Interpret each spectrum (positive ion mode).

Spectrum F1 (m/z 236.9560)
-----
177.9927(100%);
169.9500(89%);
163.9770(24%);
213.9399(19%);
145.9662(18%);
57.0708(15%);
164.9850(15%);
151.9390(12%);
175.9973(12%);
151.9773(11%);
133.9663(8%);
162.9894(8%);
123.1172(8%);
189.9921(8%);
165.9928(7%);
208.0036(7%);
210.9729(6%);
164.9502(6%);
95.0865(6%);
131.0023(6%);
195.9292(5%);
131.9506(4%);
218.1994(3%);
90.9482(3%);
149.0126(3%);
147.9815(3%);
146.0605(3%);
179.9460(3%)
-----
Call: No formula scored well. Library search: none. It comes off at 371 s.

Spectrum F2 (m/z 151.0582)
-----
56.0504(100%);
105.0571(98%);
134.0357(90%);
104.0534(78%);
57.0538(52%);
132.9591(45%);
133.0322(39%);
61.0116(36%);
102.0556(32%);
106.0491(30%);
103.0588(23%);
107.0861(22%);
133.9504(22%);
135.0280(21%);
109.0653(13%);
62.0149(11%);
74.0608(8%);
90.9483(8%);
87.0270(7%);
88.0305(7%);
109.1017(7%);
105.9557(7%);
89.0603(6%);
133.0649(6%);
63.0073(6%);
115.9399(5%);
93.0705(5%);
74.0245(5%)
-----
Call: By mass alone: 93.0705 C7H9+, 74.0608 C3H8NO+, 74.0245 C2H4NO2+, 56.0504 C3H6N+. No formula scored well. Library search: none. It comes off at 72 s.

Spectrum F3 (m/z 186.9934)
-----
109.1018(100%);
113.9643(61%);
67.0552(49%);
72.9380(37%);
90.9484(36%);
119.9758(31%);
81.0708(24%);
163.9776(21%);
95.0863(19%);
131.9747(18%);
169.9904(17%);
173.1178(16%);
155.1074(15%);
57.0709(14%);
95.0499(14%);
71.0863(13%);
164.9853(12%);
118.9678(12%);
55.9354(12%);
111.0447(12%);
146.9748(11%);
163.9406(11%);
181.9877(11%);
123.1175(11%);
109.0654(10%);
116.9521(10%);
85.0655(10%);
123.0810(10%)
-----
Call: Likely iron adduct ion: FeC5H9NO3+. Estimated probability 0.87. It comes off at 411 s.

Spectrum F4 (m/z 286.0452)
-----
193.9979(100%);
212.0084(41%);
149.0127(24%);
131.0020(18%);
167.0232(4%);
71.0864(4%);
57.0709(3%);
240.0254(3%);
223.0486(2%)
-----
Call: Reads as metal adduct ion. Estimated probability 0.62. It comes off at 123 s.

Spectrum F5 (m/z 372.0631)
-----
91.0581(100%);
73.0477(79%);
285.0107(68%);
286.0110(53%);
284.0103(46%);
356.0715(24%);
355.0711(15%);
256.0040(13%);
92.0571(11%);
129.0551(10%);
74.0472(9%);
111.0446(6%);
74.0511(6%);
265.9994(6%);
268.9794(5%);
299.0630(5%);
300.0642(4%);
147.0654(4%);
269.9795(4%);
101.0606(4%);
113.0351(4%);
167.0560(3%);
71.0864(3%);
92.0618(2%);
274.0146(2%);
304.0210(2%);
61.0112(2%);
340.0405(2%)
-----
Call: Likely iron adduct ion: FeC12H25O7Cl+. Estimated probability 0.51. It comes off at 109 s.

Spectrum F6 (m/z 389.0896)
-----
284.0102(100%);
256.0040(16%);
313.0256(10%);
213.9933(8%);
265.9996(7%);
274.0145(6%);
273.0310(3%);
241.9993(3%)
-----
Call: Likely iron adduct ion: FeC15H25O8+. Estimated probability 0.77. It comes off at 94 s.

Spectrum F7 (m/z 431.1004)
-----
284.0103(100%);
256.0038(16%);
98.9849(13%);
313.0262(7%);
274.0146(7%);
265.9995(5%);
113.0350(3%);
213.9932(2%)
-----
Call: Formula candidates: C17H20N4NaO6S+ (score 0.11, explains 97%). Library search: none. It comes off at 109 s.

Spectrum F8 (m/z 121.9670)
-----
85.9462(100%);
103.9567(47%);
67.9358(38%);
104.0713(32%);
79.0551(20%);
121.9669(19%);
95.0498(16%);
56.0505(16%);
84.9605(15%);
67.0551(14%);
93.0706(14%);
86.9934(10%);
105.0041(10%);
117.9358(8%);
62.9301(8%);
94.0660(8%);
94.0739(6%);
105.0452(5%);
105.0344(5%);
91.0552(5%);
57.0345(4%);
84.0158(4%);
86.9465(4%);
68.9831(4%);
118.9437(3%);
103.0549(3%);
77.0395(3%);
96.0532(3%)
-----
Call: Likely chromium adduct ion: CrH6O4+. Estimated probability 0.95. It comes off at 327 s.

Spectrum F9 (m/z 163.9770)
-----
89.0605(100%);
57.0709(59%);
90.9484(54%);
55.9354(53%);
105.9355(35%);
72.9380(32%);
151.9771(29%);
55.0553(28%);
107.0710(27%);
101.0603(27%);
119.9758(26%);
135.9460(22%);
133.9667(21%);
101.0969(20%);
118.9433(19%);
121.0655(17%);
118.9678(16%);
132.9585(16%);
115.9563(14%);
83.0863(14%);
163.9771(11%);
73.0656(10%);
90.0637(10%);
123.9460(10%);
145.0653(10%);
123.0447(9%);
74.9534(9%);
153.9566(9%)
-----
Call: Reads as inorganic or metal-containing ion. Estimated probability 0.80. It comes off at 406 s.

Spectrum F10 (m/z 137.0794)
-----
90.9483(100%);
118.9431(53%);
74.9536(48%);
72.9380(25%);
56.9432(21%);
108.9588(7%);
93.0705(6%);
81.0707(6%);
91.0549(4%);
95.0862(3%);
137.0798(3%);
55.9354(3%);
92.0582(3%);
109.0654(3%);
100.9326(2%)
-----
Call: No formula scored well. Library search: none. It comes off at 191 s.

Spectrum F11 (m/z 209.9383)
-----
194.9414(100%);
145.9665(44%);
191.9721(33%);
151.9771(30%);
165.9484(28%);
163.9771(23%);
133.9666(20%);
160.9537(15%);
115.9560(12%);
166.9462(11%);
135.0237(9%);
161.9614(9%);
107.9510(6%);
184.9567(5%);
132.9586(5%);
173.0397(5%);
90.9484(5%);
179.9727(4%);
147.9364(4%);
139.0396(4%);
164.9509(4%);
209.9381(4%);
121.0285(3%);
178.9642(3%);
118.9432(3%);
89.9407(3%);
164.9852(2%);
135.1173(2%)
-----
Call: Reads as inorganic or metal-containing ion. Estimated probability 0.80. It comes off at 371 s.

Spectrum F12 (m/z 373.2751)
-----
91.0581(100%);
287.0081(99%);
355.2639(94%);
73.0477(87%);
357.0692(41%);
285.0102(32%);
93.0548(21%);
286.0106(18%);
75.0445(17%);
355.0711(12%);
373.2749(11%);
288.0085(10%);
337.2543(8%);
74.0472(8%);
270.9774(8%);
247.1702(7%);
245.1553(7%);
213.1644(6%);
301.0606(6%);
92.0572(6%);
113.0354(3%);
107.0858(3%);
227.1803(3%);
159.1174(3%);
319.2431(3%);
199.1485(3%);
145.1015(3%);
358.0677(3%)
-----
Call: Ion formula probably C24H37O3+. Some main peaks are unassigned, so the spectrum may be mixed. It comes off at 304 s.

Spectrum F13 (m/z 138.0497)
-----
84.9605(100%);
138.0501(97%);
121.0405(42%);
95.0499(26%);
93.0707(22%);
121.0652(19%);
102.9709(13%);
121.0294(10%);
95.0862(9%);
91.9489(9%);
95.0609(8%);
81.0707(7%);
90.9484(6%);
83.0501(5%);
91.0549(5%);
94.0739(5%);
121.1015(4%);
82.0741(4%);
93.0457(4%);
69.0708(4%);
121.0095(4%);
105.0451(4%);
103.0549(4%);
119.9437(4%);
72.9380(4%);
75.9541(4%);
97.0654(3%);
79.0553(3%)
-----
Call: By mass alone: 93.0707 C7H9+, 91.0549 C7H7+. No formula scored well. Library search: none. It comes off at 415 s.

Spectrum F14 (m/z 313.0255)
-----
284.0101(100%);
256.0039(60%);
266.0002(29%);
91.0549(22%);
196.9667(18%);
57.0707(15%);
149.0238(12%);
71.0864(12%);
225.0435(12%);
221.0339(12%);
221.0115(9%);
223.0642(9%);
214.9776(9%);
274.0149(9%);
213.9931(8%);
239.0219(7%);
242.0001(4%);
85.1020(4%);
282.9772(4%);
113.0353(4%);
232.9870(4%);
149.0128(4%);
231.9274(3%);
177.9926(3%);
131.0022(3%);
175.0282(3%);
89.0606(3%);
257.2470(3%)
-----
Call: By mass alone: 91.0549 C7H7+, 71.0864 C5H11+, 57.0707 C4H9+. No formula scored well. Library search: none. It comes off at 115 s.

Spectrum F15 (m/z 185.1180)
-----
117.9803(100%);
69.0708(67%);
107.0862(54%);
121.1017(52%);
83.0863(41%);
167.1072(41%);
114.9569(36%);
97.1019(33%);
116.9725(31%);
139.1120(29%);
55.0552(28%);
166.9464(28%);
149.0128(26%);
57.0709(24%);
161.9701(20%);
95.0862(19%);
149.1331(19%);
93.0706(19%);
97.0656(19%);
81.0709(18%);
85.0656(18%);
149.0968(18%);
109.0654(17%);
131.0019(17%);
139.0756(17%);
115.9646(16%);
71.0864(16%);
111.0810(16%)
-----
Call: Likely formula C10H16O3 ([M+H]+, ion C10H17O3+). Estimated probability 0.88. It comes off at 389 s.
Assigned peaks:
55.0552: C4H7+
57.0709: C4H9+
69.0708: C5H9+
71.0864: C5H11+
81.0709: C6H9+
83.0863: C6H11+
85.0656: C5H9O+
93.0706: C7H9+ (C3H8O3 lost)
95.0862: C7H11+ (C3H6O3 lost)
97.0656: C6H9O+ (C4H8O2 lost)
97.1019: C7H13+ (C3H4O3 lost)
107.0862: C8H11+ (C2H6O3 lost)
109.0654: C7H9O+ (C3H8O2 lost)
111.0810: C7H11O+ (C3H6O2 lost)
121.1017: C9H13+ (CH2O2 + H2O lost)
139.0756: C8H11O2+ (C2H6O lost)
139.1120: C9H15O+ (CH2O2 lost)
149.0968: C10H13O+ (2 H2O lost)
167.1072: C10H15O2+ (H2O lost)

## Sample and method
Source given for the study: C57BL/6
MS platform: Q-Exactive
Study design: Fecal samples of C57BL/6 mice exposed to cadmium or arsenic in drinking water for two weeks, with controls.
Method: nanoLC Q-Exactive positive DDA
Dataset: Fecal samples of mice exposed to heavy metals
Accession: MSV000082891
